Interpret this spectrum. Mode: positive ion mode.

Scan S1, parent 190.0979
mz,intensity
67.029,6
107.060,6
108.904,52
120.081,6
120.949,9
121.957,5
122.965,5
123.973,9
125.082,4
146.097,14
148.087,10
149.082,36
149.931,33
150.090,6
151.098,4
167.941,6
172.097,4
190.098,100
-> Reads as inorganic or metal-containing ion. This scan alone may not settle the call. tR 8.3 min.
